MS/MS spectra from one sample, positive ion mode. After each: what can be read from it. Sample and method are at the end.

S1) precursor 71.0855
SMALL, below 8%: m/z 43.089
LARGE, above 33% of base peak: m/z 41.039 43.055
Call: Ion formula C5H11+; adduct and structure open. Retention time: 54.6 min.
Fragment ions: 41.039 C3H5+ (loss of C2H6); 43.055 C3H7+ (loss of C2H4)

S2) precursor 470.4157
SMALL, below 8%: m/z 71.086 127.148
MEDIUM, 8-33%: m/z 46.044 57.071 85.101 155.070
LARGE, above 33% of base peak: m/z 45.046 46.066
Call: Small ions: 85.101 C6H13+, 46.066 C2H8N+. No formula scored well. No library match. Retention time: 55.2 min.

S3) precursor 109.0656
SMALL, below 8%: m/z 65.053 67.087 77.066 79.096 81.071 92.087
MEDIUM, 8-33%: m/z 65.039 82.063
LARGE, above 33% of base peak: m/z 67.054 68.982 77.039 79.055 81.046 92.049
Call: Losses from the precursor: CH2O to 79.055, CH4O to 77.039. Small ions: 79.055 C6H7+, 77.039 C6H5+, 67.054 C5H7+, 65.039 C5H5+. No formula scored well. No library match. Retention time: 55.5 min.

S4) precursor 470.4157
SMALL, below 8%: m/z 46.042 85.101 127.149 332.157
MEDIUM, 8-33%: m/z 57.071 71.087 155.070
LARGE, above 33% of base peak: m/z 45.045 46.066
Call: Small ions: 57.071 C4H9+, 46.066 C2H8N+. No formula scored well. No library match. Retention time: 55.8 min.

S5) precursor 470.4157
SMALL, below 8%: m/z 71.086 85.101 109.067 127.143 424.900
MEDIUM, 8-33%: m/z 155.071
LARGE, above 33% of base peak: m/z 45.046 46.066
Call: Small ions: 155.071 C8H11O3+, 85.101 C6H13+, 71.086 C5H11+, 46.066 C2H8N+. No formula scored well. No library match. Retention time: 56.4 min.

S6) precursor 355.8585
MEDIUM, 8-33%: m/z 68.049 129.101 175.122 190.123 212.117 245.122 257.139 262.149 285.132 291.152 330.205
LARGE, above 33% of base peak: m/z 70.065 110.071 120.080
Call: Small ions: 70.065 C4H8N+, 68.049 C4H6N+. Commonly read as 70.065 (proline immonium), though other structures fit. No formula scored well. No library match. Retention time: 56.6 min.

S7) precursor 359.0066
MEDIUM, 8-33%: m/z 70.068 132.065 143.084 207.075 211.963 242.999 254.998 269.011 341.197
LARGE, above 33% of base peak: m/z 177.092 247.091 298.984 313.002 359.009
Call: Losses from the precursor: CH2O2 to 313.002. Small ions: 132.065 C5H10NO3+. No formula scored well. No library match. Retention time: 57.4 min.

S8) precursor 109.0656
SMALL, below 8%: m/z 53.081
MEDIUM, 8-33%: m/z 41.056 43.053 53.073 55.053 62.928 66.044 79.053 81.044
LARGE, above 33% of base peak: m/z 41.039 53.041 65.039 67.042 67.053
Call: Small ions: 65.039 C5H5+, 43.053 C3H7+, 41.039 C3H5+. No formula scored well. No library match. Retention time: 59.1 min.

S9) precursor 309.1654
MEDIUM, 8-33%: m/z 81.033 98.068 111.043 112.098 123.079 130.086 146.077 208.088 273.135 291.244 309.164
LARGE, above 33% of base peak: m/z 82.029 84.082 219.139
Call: Small ions: 84.082 C5H10N+, 82.029 C4H4NO+. Commonly read as 84.082 (lysine or pipecolate immonium), though other structures fit. No formula scored well. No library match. Retention time: 59.1 min.

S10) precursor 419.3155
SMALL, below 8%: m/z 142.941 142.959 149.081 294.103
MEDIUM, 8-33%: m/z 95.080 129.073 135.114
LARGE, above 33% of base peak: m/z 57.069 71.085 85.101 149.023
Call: Candidate ion formulas, none certain: C26H43O4+ (score 0.55, explains 64%). If right, neutral C26H42O4, [M+H]+. If C26H43O4+: fragments: 149.023 C8H5O3+, 85.101 C6H13+, 71.085 C5H11+, 57.069 C4H9+. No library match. Retention time: 59.7 min.

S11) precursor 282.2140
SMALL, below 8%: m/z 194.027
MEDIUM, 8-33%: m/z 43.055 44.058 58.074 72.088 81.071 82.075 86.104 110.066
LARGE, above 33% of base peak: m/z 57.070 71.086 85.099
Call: Best ion formula, uncertain: C17H29O3+. What was isolated is the M+1 isotope of that ion. Retention time: 59.9 min.

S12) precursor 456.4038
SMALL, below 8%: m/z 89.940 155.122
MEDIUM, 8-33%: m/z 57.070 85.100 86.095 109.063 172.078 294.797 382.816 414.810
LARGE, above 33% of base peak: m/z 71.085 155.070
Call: C27H54NO4+; most likely C27H50O4 as [M+NH4]+. No structure assigned. Class: Fatty Acyls. Retention time: 60.4 min.
Structure candidates for C27H50O4 [M+NH4]+, most likely first: 0.14 CC(C)CCCCCCCCOC(=O)C1CCCCC1C(=O)OCCCCCC(C)C; 0.09 CC(C)CCCCCCCOC(=O)C1CCCCC1C(=O)OCCCCCCC(C)C (in silico); 0.08 CCCCOC(=O)C1CCCCC1C(=O)OCCCCCCCCCCCCC(C)C; 0.03 CCCCCC(CCC)COC(=O)C1CCCCC1C(=O)OCCCCCCC(C)C; 0.03 CCCCC(CC)COC(=O)C1CCCCC1C(=O)OCCCCCCCCC(C)C; 0.63 none of these
Fragment ions: 57.070 C4H9+; 71.085 C5H11+; 155.070 C8H11O3+

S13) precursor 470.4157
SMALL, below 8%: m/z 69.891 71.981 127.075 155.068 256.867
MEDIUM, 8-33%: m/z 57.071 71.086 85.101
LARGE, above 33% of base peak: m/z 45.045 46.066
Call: Small ions: 85.101 C6H13+, 71.086 C5H11+, 57.071 C4H9+, 46.066 C2H8N+. No formula scored well. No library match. Retention time: 60.4 min.

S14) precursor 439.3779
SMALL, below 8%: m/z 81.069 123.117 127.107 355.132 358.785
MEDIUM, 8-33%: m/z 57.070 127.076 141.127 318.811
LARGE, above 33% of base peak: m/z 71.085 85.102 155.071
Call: Tentatively CC(C)CCCCCCCCOC(=O)C1CCCCC1C(=O)OCCCCCC(C)C or a related isomer (C27H50O4, [M+H]+). Class: Fatty Acyls. Retention time: 60.5 min.
Structure candidates for C27H50O4 [M+H]+, most likely first: 0.10 CC(C)CCCCCCCOC(=O)C1CCCCC1C(=O)OCCCCCCC(C)C (in silico); 0.08 CC(C)CCCCCCCCOC(=O)C1CCCCC1C(=O)OCCCCCC(C)C; 0.07 CC(C)CCCCCCCCCOC(=O)C1CCCCC1C(=O)OCCCCC(C)C; 0.05 CC(C)CCCCCCCCCCOC(=O)C1CCCCC1C(=O)OCCCC(C)C; 0.03 CCCCCCCOC(=O)C1CCCCC1C(=O)OCCCCCCCCCC(C)C; 0.67 none of these
Fragment ions: 57.070 C4H9+; 71.085 C5H11+; 85.102 C6H13+; 127.076 C7H11O2+; 141.127 C9H17O+; 155.071 C8H11O3+

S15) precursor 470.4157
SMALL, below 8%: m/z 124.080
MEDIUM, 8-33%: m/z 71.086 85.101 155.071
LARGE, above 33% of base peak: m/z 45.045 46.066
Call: Small ions: 85.101 C6H13+, 71.086 C5H11+, 46.066 C2H8N+. No formula scored well. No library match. Retention time: 61.0 min.

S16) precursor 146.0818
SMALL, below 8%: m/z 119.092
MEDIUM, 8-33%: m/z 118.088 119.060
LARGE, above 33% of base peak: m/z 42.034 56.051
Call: Losses from the precursor: CO to 118.088. Small ions: 119.060 C7H7N2+, 42.034 C2H4N+. No formula scored well. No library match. Retention time: 61.3 min.

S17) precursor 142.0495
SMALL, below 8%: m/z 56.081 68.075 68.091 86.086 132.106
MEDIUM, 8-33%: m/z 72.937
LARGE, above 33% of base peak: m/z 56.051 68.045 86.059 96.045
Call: Ion formula C6H8NO3+; adduct and structure open. This ion alone may not settle the call. Retention time: 61.4 min.

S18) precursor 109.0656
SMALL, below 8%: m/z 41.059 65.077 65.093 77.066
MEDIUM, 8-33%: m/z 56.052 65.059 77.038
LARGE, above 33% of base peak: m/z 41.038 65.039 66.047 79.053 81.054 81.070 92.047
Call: Losses from the precursor: CO to 81.070. Small ions: 81.070 C6H9+, 77.038 C6H5+, 65.039 C5H5+, 41.038 C3H5+. No formula scored well. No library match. Retention time: 61.9 min.

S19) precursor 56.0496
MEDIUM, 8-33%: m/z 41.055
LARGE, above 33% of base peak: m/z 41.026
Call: Best ion formula, uncertain: C3H6N+. Possibly formed in the source. Retention time: 62.2 min.

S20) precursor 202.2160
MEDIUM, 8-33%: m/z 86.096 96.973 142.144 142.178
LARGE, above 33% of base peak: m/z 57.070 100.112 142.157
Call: C12H28NO+; most likely C12H27NO as [M+H]+. No structure assigned. Retention time: 62.5 min.
Fragment ions: 57.070 C4H9+; 86.096 C5H12N+; 100.112 C6H14N+

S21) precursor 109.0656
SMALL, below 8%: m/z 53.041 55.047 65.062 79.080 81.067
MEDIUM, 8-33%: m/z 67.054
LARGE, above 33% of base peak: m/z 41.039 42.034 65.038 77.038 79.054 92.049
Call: Losses from the precursor: C2H2O to 67.054. Small ions: 79.054 C6H7+, 77.038 C6H5+, 67.054 C5H7+, 65.038 C5H5+, 41.039 C3H5+. No formula scored well. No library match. Retention time: 63.6 min.

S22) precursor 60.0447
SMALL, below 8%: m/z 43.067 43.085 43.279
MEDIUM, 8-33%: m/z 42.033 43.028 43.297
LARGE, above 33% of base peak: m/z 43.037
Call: Best ion formula, uncertain: C2H6NO+. Some main peaks are unassigned, so the spectrum may be mixed. Retention time: 63.8 min.

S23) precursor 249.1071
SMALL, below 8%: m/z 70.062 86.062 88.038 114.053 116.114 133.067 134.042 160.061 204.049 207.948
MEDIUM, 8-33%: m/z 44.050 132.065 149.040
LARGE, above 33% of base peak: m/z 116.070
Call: Tentatively 2-[2-[bis(carboxymethyl)amino]ethyl-methylamino]acetic acid, CN(CCN(CC(=O)O)CC(=O)O)CC(=O)O (C9H16N2O6, [M+H]+). Class: Carboxylic acids and derivatives. This scan alone may not settle the call. Retention time: 64.0 min.
Structure candidates for C9H16N2O6 [M+H]+, most likely first: 0.61 2-[2-[bis(carboxymethyl)amino]ethyl-methylamino]acetic acid, CN(CCN(CC(=O)O)CC(=O)O)CC(=O)O; 0.39 none of these
Fragment ions: 44.050 C2H6N+; 116.070 C5H10NO2+; 132.065 C5H10NO3+; 160.061 C6H10NO4+ (loss of C3H7NO2)

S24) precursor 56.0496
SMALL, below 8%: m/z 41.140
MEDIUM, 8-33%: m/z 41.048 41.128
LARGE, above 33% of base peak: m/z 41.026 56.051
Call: Best ion formula, uncertain: C3H6N+. Possibly formed in the source. Retention time: 64.2 min.

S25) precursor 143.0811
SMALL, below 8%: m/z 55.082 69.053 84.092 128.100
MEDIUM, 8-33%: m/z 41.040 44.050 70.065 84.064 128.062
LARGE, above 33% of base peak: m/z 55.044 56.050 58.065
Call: Best ion formula, uncertain: C6H11N2O2+. This ion alone may not settle the call. Retention time: 64.2 min.
Fragment ions: 44.050 C2H6N+ (loss of C4H5NO2); 56.050 C3H6N+ (loss of C3H5NO2); 58.065 C3H8N+ (loss of C3H3NO2); 70.065 C4H8N+ (loss of C2H3NO2)

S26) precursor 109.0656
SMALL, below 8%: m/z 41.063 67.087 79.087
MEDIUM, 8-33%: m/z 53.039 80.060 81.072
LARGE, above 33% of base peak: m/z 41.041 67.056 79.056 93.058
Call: Losses from the precursor: CO to 81.072, CH2O to 79.056, C2H2O to 67.056. Small ions: 53.039 C4H5+. No formula scored well. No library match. Retention time: 64.3 min.

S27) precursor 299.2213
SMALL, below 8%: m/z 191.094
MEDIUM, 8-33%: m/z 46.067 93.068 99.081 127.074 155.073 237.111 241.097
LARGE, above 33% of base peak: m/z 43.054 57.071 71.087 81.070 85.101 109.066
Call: Best ion formula, uncertain: C17H31O4+. This ion alone may not settle the call. Retention time: 64.7 min.

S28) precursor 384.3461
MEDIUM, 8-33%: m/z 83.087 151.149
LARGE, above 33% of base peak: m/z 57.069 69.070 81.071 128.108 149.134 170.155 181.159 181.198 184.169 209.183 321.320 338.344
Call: C23H46NO3+; most likely C23H45NO3 as [M+H]+. No structure assigned. Retention time: 64.8 min.
Fragment ions: 57.069 C4H9+; 69.070 C5H9+; 81.071 C6H9+; 128.108 C7H14NO+; 151.149 C11H19+; 170.155 C10H20NO+; 181.159 C12H21O+; 184.169 C11H22NO+

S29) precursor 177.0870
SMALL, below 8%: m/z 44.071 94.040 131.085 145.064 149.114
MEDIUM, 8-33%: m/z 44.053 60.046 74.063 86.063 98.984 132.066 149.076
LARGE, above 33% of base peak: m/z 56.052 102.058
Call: Best ion formula, uncertain: C6H13N2O4+. This scan alone may not settle the call. Some main peaks are unassigned, so the spectrum may be mixed. Retention time: 64.8 min.

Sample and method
Organism or sample type: Homo sapiens
Instrument: 6545 Q-TOF LC/MS
Study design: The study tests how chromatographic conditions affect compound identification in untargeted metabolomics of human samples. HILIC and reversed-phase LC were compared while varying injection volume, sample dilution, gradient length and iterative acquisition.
Sample metadata: dose: 10 uL injection; gradient duration: 120 min
Dataset: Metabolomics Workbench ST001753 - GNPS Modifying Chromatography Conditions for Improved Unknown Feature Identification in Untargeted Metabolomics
